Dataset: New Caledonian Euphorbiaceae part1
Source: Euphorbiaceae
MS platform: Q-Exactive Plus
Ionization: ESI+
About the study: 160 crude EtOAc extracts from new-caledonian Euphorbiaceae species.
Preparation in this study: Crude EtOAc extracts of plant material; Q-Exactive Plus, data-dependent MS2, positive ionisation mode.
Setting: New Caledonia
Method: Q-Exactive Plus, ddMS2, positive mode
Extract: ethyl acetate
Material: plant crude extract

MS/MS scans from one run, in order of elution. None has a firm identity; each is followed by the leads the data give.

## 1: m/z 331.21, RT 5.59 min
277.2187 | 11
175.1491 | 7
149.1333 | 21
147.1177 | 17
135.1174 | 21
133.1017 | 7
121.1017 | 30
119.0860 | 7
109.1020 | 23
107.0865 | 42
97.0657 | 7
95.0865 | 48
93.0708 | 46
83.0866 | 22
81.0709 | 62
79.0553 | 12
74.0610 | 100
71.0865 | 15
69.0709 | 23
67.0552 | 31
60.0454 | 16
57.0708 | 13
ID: Small ions: 149.1333 C11H17+, 147.1177 C11H15+, 119.0860 C9H11+, 109.1020 C8H13+, 107.0865 C8H11+, 97.0657 C6H9O+, 95.0865 C7H11+, 93.0708 C7H9+, 81.0709 C6H9+, 74.0610 C3H8NO+, 71.0865 C5H11+, 60.0454 C2H6NO+, 57.0708 C4H9+.

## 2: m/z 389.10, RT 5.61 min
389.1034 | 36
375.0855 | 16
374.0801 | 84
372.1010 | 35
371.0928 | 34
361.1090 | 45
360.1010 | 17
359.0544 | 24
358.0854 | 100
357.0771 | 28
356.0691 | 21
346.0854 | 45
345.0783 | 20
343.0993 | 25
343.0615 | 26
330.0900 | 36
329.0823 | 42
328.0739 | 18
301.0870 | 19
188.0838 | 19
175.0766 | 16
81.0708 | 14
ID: Small ions: 81.0708 C6H9+.

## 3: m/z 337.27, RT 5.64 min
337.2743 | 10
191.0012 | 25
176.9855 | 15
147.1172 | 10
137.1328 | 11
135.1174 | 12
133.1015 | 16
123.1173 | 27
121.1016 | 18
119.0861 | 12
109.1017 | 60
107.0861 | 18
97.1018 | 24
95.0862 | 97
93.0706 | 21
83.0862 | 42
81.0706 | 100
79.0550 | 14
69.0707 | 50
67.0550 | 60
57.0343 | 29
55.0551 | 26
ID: Small ions: 137.1328 C10H17+, 123.1173 C9H15+, 119.0861 C9H11+, 109.1017 C8H13+, 107.0861 C8H11+, 97.1018 C7H13+, 95.0862 C7H11+, 93.0706 C7H9+, 83.0862 C6H11+, 81.0706 C6H9+, 79.0550 C6H7+, 69.0707 C5H9+, 67.0550 C5H7+, 57.0343 C3H5O+, 55.0551 C4H7+.

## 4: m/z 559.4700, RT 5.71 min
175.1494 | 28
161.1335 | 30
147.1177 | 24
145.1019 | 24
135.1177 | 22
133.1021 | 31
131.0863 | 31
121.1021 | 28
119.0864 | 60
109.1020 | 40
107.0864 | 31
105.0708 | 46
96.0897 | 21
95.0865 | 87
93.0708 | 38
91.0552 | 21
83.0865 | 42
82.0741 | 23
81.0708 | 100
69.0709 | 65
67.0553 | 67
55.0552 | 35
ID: Small ions: 161.1335 C12H17+, 147.1177 C11H15+, 145.1019 C11H13+, 131.0863 C10H11+, 119.0864 C9H11+, 109.1020 C8H13+, 107.0864 C8H11+, 105.0708 C8H9+, 95.0865 C7H11+, 93.0708 C7H9+, 91.0552 C7H7+, 83.0865 C6H11+, 81.0708 C6H9+.

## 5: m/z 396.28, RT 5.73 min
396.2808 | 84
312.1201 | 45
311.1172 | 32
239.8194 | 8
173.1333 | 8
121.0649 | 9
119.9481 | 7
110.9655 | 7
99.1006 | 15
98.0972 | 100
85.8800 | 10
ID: Small ions: 173.1333 C13H17+, 98.0972 C6H12N+.

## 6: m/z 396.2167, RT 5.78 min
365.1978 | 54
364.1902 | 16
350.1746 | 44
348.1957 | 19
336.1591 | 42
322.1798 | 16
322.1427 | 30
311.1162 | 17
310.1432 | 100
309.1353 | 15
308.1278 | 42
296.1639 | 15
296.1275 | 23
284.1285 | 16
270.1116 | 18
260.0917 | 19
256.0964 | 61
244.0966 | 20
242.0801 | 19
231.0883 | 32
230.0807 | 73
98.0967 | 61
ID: Small ions: 98.0967 C6H12N+.

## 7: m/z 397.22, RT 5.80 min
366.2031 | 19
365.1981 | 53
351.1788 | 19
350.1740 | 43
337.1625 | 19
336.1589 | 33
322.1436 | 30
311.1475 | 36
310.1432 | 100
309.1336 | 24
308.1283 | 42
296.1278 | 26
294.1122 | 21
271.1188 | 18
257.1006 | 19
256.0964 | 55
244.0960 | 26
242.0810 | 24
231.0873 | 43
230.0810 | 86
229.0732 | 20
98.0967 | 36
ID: Likely formula C24H29NO4 ([M+H]+, ion C24H30NO4+). The selected precursor is its M+1 isotope peak. Estimated probability 0.75.

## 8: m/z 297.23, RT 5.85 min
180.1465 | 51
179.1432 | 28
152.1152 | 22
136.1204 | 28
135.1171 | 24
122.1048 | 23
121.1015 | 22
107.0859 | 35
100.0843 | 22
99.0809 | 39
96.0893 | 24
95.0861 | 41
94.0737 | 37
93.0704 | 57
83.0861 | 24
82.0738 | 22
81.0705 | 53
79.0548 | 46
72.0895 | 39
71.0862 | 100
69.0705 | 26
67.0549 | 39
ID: Small ions: 107.0859 C8H11+, 95.0861 C7H11+, 93.0704 C7H9+, 83.0861 C6H11+, 81.0705 C6H9+, 79.0548 C6H7+, 71.0862 C5H11+, 69.0705 C5H9+, 67.0549 C5H7+.
